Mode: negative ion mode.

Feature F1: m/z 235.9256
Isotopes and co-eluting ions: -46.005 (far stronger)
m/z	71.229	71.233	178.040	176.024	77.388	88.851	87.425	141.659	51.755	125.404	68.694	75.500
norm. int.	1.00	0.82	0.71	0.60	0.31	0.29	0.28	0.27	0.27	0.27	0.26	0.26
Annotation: Reads as inorganic or metal-containing ion. This scan alone may not settle the call. Observed at 39.5 min. Collision energy 21.5.

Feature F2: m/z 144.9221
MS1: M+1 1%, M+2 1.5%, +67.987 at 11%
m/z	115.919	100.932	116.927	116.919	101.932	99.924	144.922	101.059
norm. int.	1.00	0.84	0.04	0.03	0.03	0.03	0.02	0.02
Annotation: Reads as inorganic or metal-containing ion. Observed at 39.5 min. Collision energy 21.5.

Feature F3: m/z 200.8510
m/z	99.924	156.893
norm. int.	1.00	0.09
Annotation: Reads as inorganic or metal-containing ion. This scan alone may not settle the call. The spectrum may be mixed. Observed at 39.5 min. Collision energy 21.5.

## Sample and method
Sample origin: Solanum lycopersicum
Mass spectrometer: Thermo Q Exactive Plus Orbitrap
Preparation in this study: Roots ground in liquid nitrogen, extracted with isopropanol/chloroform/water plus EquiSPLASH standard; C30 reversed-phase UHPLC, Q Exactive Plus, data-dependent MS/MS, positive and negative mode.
Method: C30 reversed phase, negative mode
Extract: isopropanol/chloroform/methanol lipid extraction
Material: roots
Strain: Moneymaker
Treatment: hypoxia (48 h waterlogging)
Project: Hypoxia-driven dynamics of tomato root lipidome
